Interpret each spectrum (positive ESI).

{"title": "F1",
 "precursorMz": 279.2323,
 "peaks": {"81.0698": [6, "C6H9+"], "95.0854": [26, "C7H11+"], "109.1005": [12, "C8H13+"], "121.1021": [4, "C9H13+"], "123.0807": [4, "C8H11O+"], "123.1172": [16, "C9H15+"], "137.1319": [12, "C10H17+"], "147.1159": [6, "C11H15+"], "151.1511": 5, "173.1328": 4, "177.1264": [3, "C12H17O+"], "191.1485": 4, "195.1425": 3, "209.1548": [11, "C13H21O2+"], "223.1697": [4, "C14H23O2+"], "261.2234": 6, "262.2246": 3, "279.2324": [100, "C18H31O2+ precursor"]}}
Call: Ion formula C18H31O2+; adduct and structure open. Likely class: Fatty Acyls. RT 6.2 min.

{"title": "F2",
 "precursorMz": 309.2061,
 "peaks": {"107.0824": 6, "153.0899": [6, "C9H13O2+"], "163.0755": [6, "C10H11O2+"], "165.0911": [44, "C10H13O2+"], "171.0997": 6, "179.1045": 4, "181.1196": 3, "192.1393": 4, "193.1219": [31, "C12H17O2+"], "194.1244": 3, "245.1910": [4, "C17H25O+"], "263.2003": [6, "C17H27O2+"], "274.1893": 4, "291.1955": [100, "C18H27O3+"], "292.2014": 13, "293.2076": 8, "307.0947": 7, "309.2099": 10}}
Call: Tentatively the lipid FA 18:4;O2 (C18H28O4, [M+H]+). RT 6.0 min.

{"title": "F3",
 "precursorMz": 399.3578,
 "peaks": {"117.0921": 4, "175.1343": 3, "233.1710": 1, "281.2516": 1, "296.2946": [100, "C19H38NO+"], "296.3469": 1, "297.2970": 20, "298.3031": 1, "399.3569": [18, "C23H47N2O3+ precursor"]}}
Call: Likely pendecamaine, CCCCCCCCCCCCCCCC(=O)NCCC[N+](C)(C)CC(=O)[O-] or a close isomer (C23H46N2O3, [M+H]+). Likely class: Carboxylic acids and derivatives. RT 6.1 min.
Candidates for C23H46N2O3 [M+H]+, with the chance of each: pendecamaine, CCCCCCCCCCCCCCCC(=O)NCCC[N+](C)(C)CC(=O)[O-]: 0.80; not listed: 0.20

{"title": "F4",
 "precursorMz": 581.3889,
 "peaks": {"99.0806": [30, "C6H11O+"], "101.0953": [8, "C6H13O+"], "115.0744": [10, "C6H11O2+"], "117.0564": 14, "117.0909": [25, "C6H13O2+"], "143.1089": 9, "157.1226": [100, "C9H17O2+"], "158.1245": 10, "175.1330": [15, "C9H19O3+"], "193.1198": 10, "215.1646": [23, "C12H23O3+"], "231.1272": 8, "267.1545": 9, "291.1815": [8, "C14H27O6+"], "367.2344": [12, "C17H35O8+"], "543.3400": 8, "578.3651": 9, "579.3508": 53}}
Call: Tentative composition C29H57O11+. RT 5.9 min.
Candidates for C29H56O11 [M+H]+, with the chance of each: CCCCCCC(=O)OCCOCCOCCOCCOCCOCCOCCOCCOC(=O)CCCCC: 0.14; CCC(C)C(=O)OCCCOCCCOCCCOCCCOCCCOCCCOCCCOCCC(=O)O: 0.03; not listed: 0.83

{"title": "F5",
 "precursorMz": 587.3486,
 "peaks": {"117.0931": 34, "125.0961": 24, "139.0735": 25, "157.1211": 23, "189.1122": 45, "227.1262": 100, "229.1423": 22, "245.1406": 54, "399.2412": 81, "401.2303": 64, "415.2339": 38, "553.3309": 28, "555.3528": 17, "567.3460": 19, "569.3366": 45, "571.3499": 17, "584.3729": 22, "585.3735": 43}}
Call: Losses from the precursor: H2O to 569.3366. No formula scored well. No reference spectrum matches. RT 5.9 min.

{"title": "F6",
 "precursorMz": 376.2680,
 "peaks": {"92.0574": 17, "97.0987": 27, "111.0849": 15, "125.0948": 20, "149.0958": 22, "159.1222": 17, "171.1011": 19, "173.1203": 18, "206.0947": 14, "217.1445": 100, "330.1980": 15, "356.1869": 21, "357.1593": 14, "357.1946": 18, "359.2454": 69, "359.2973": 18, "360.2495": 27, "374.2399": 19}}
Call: Candidate ion formulas, none certain: C19H38NO6+ 0.73. If right, neutral C19H34O6, [M+NH4]+. Under C19H38NO6+: main product ions: 359.2454 C19H35O6+, 217.1445 C11H21O4+, 171.1011 C9H15O3+, 149.0958 C10H13O+, 125.0948 C8H13O+. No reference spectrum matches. RT 6.0 min.

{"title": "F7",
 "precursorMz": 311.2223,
 "peaks": {"85.1012": [11, "C6H13+"], "95.0871": 13, "123.1147": 12, "143.0028": 7, "151.1072": 8, "155.1052": 13, "181.1267": 7, "193.1236": [26, "C12H17O2+"], "194.1291": 8, "211.1367": 9, "211.1732": 7, "253.2191": 7, "275.2028": 11, "277.2163": 8, "291.1941": 13, "293.2110": [100, "C18H29O3+"], "294.2128": 7, "295.2327": 6}}
Call: C18H31O4+; most likely C18H30O4 as [M+H]+. No structure assigned. RT 6.0 min.

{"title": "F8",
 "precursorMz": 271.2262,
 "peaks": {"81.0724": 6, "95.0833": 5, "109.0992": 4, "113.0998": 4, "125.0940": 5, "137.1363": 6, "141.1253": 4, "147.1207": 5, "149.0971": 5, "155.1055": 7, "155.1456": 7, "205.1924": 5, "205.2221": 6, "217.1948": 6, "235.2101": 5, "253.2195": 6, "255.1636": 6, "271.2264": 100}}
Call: Ion formula C16H31O3+; adduct and structure open. RT 6.2 min.

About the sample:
Species named by the depositors: Homo sapiens
Instrument: maXis
Preparation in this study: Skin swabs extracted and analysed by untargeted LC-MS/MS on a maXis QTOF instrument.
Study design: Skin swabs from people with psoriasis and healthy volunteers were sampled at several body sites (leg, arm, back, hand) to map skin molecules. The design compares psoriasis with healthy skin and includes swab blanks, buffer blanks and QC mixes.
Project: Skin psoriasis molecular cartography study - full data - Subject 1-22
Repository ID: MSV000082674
